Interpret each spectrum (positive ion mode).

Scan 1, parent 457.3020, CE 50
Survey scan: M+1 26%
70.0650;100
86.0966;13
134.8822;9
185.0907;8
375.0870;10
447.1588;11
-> Ion formula probably C22H41N4O6+. tR 4.6 min.
Peak assignments: 86.0966: C5H12N+ | 70.0650: C4H8N+

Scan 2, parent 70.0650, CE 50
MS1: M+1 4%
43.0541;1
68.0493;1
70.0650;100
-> Composition C4H8N+; not identified further. tR 4.6 min.
Peak assignments: 70.0650: C4H8N+ (precursor) | 43.0541: C3H7+

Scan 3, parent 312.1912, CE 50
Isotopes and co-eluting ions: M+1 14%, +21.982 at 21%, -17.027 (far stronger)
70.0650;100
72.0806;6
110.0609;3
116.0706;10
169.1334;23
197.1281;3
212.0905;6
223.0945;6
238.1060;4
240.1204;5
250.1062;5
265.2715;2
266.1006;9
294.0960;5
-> [M+H]+ of C15H25N3O4; a weak lead is Pro-Val-Pro, CC(C)C(NC(=O)C1CCCN1)C(=O)N1CCCC1C(=O)O or something close to it. Likely class: Carboxylic acids and derivatives. tR 4.6 min.
Peak assignments: 169.1334: C9H17N2O+ | 116.0706: C5H10NO2+ | 72.0806: C4H10N+ | 70.0650: C4H8N+
Ranked candidates for C15H25N3O4 [M+H]+: Pro-Val-Pro, CC(C)C(NC(=O)C1CCCN1)C(=O)N1CCCC1C(=O)O 0.62 | Val-pro-pro, CC(C)C(N)C(=O)N1CCCC1C(=O)N1CCCC1C(=O)O 0.06 | other 0.32

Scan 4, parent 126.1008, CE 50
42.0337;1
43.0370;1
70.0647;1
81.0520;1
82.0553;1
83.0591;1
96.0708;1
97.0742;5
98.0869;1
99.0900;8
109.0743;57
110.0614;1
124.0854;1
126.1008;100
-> Losses from the precursor: NH3 to 109.0743, HCN to 99.0900. tR 4.8 min.

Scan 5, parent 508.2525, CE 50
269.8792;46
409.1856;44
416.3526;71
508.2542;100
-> Composition C22H39KN5O6+; not identified further. Another ion of the same compound would help confirm this. tR 4.6 min.

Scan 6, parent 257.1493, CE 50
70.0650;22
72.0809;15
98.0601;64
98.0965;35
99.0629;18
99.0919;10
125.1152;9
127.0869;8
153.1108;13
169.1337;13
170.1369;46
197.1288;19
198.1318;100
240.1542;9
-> Composition C12H21N2O4+; not identified further. A better scan would help confirm this. The spectrum may be mixed. tR 4.6 min.

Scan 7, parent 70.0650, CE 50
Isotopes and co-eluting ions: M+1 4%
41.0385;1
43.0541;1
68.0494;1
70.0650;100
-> Composition C4H8N+; not identified further. tR 4.7 min.
Peak assignments: 70.0650: C4H8N+ (precursor) | 43.0541: C3H7+ | 41.0385: C3H5+

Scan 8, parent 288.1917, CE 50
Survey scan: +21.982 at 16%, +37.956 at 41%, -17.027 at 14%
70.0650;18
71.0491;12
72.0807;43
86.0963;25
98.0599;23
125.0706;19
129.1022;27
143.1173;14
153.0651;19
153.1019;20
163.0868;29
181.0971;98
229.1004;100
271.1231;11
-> Composition C13H26N3O4+; not identified further. A better scan would help confirm this. tR 4.8 min.

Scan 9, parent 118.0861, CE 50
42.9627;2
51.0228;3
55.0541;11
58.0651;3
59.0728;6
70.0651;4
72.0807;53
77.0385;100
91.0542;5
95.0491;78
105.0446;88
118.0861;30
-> Composition C5H12NO2+; not identified further. tR 4.8 min.

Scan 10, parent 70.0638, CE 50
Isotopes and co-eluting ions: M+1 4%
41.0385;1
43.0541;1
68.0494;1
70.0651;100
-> Ion formula probably C4H8N+. tR 4.6 min.
Peak assignments: 70.0651: C4H8N+ (precursor) | 43.0541: C3H7+ | 41.0385: C3H5+

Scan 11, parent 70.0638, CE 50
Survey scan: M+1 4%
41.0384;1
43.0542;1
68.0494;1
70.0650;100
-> Ion formula probably C4H8N+. tR 4.7 min.
Peak assignments: 70.0650: C4H8N+ (precursor) | 43.0542: C3H7+ | 41.0384: C3H5+

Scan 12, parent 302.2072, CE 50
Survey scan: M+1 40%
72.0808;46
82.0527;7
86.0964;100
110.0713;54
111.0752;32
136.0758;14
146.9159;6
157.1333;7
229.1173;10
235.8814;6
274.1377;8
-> Low-mass fragments fit 157.1333 C8H17N2O+, 136.0758 C8H10NO+, 110.0713 C5H8N3+, 86.0964 C5H12N+, 72.0808 C4H10N+. Commonly read as 110.0713 (histidine immonium), 86.0964 (leucine or isoleucine immonium), though other structures fit. tR 4.7 min.

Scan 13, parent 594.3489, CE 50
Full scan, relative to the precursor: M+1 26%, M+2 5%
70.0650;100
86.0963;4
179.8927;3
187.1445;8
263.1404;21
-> Ion formula probably C29H48N5O8+. tR 4.8 min.
Peak assignments: 187.1445: C9H19N2O2+ | 70.0650: C4H8N+

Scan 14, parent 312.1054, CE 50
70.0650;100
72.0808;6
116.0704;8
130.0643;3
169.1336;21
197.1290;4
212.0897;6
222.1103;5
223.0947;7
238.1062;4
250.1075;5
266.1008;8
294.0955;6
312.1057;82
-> Likely formula C17H14N2O4 ([M+H]+, ion C17H15N2O4+). The selected precursor is its M+1 isotope peak. The spectrum may be mixed. tR 4.7 min.

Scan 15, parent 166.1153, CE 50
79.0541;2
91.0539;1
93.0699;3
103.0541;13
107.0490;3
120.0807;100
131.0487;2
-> No confident match or formula. The spectrum may be mixed. tR 4.8 min.

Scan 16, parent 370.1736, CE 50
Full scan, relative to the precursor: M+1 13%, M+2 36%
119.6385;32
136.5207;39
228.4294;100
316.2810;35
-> Composition C15H29KN3O5+; not identified further. Another ion of the same compound would help confirm this. Much of the strong signal is not assigned to this ion. tR 4.6 min.

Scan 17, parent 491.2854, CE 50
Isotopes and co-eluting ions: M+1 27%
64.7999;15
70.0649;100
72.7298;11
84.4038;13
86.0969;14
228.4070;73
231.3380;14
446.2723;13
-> Composition C25H39N4O6+; not identified further. A better scan would help confirm this. Much of the strong signal is not assigned to this ion. tR 4.6 min.

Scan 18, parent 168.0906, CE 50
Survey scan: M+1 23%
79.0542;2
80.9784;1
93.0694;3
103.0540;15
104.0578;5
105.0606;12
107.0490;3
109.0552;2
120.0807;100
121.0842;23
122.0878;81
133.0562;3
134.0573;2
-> Low-mass fragments fit 120.0807 C8H10N+, 103.0540 C8H7+. Commonly read as 120.0807 (phenylalanine immonium), though other structures fit. tR 4.8 min.

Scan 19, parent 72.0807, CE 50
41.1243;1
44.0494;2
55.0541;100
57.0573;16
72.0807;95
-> Composition C4H10N+; not identified further. May be an in-source fragment. tR 4.7 min.
Peak assignments: 72.0807: C4H10N+ (precursor) | 55.0541: C4H7+

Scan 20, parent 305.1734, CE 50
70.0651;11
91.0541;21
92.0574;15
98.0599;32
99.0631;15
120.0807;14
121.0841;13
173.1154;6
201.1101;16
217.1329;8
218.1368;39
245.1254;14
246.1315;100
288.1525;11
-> Low-mass fragments fit 120.0807 C8H10N+, 98.0599 C5H8NO+, 91.0541 C7H7+, 70.0651 C4H8N+. Commonly read as 91.0541 (benzyl or tropylium), though other structures fit. The spectrum may be mixed. tR 4.8 min.

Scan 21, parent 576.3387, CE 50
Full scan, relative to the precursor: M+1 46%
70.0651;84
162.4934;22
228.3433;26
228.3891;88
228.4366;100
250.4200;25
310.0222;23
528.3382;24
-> Ion formula probably C29H46N5O7+. A better scan would help confirm this. Much of the strong signal is not assigned to this ion. tR 4.7 min.

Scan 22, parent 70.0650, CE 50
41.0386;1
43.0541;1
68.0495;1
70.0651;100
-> Composition C4H8N+; not identified further. tR 4.7 min.
Peak assignments: 70.0651: C4H8N+ (precursor) | 43.0541: C3H7+ | 41.0386: C3H5+

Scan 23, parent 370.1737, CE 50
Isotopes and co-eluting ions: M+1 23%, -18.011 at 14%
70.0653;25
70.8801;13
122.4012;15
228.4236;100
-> Composition C15H29KN3O5+; not identified further. Another ion of the same compound would help confirm this. Much of the strong signal is not assigned to this ion. tR 4.8 min.

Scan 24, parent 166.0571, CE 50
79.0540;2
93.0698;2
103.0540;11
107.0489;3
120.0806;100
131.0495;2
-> Low-mass fragments fit 120.0806 C8H10N+, 103.0540 C8H7+. Commonly read as 120.0806 (phenylalanine immonium), though other structures fit. The spectrum may be mixed. tR 4.8 min.

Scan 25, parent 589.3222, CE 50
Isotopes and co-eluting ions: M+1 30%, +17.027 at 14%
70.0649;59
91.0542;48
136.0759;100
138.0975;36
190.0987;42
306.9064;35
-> Likely H-Tyr-Leu-OH, CC(C)CC(NC(=O)C(N)Cc1ccc(O)cc1)C(=O)O or a close isomer (C15H22N2O4, [2M+H]+). Another ion of the same compound would help confirm this. tR 4.6 min.
Peak assignments: 190.0987: C12H14O2+• | 136.0759: C8H10NO+ | 91.0542: C7H7+ | 70.0649: C4H8N+

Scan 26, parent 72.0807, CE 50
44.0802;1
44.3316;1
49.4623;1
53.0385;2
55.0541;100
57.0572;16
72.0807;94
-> Composition C4H10N+; not identified further. May be an in-source fragment. tR 4.6 min.
Peak assignments: 72.0807: C4H10N+ (precursor) | 55.0541: C4H7+

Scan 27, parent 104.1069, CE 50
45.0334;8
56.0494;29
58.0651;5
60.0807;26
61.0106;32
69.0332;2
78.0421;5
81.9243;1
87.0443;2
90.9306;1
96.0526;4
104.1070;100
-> [M]+ of C5H14NO, probably Choline, C[N+](C)(C)CCO. The spectrum may be mixed. tR 4.6 min.
Peak assignments: 104.1070: C5H14NO+ (precursor) | 60.0807: C3H10N+ protonated trimethylamine | 58.0651: C3H8N+ dimethyliminium | 56.0494: C3H6N+ | 45.0334: C2H5O+
Ranked candidates for C5H14NO [M]+: Choline, C[N+](C)(C)CCO 0.86 | other 0.14

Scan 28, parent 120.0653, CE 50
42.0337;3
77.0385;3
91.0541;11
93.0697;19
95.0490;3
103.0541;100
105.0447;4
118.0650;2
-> Composition C4H10NO3+; not identified further. A better scan would help confirm this. The spectrum may be mixed. tR 4.6 min.

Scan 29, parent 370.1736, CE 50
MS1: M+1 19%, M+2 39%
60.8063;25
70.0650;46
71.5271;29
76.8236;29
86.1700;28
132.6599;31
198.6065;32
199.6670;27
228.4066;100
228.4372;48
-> Composition C15H29KN3O5+; not identified further. Another ion of the same compound would help confirm this. Much of the strong signal is not assigned to this ion. tR 4.7 min.

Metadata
Instrument: Thermo Orbitrap Exploris 240
Run type: pooled QC
Sample: material: Bacterial cells
Dataset: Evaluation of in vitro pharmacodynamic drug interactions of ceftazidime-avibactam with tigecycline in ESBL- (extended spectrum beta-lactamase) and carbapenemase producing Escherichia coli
